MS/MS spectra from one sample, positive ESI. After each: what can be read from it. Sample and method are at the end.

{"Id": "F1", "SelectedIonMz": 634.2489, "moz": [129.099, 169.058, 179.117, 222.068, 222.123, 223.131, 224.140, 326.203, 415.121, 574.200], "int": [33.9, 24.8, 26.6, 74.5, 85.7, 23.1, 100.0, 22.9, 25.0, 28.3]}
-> Candidate ion formulas, none certain: C31H40NO13+ 0.14. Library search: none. Elutes at 5.2 min.

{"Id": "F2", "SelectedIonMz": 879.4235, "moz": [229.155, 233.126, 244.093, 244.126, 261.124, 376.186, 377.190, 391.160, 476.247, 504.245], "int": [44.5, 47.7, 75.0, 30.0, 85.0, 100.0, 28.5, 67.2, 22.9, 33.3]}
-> C43H59N8O12+; most likely C43H58N8O12 as [M+H]+. No structure assigned. Elutes at 3.8 min.
Assigned peaks: m/z 244.126 C5H18N5O6+; m/z 229.155 C11H21N2O3+

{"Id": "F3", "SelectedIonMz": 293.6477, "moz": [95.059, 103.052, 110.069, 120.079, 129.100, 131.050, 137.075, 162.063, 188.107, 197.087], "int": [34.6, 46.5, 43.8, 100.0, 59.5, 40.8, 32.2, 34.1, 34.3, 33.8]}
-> No confident formula. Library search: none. Elutes at 2.6 min.

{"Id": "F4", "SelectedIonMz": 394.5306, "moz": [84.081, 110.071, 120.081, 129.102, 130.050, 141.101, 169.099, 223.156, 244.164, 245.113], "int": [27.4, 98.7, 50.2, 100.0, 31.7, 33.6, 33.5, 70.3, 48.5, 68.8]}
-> Fragments with one fitting formula: 84.081 C5H10N+. No confident formula. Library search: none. Elutes at 2.6 min.

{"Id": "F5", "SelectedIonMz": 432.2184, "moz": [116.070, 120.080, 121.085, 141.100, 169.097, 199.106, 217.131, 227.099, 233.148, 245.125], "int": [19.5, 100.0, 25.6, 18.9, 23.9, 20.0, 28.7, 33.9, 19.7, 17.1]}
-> Fragments with one fitting formula: 116.070 C5H10NO2+. No confident formula. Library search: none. Elutes at 4.0 min.

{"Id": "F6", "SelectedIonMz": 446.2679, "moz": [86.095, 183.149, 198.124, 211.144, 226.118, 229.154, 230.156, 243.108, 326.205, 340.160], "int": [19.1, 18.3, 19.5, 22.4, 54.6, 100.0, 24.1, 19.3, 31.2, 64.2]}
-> Fragments with one fitting formula: 86.095 C5H12N+. No confident formula. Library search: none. Elutes at 3.7 min.

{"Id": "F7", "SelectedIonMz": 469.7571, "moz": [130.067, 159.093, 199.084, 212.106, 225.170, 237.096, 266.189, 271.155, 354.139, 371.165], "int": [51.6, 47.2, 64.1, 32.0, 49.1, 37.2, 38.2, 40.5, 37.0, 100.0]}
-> No confident formula. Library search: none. Elutes at 5.1 min.

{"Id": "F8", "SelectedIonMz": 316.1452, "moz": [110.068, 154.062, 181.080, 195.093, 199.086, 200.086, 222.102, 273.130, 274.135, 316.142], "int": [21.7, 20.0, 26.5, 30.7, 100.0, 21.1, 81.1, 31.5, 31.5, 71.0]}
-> Precursor loses C2H2O to 274.135. No confident formula. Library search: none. Elutes at 5.0 min.

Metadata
Source given for the study: environmental samples
Mass spectrometer: maXis
Preparation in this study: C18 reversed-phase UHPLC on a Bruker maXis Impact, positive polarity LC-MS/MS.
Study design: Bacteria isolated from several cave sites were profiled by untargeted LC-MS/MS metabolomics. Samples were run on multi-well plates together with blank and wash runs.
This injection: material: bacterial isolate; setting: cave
Data set: Cave Bacteria Metabolic Profiling
Repository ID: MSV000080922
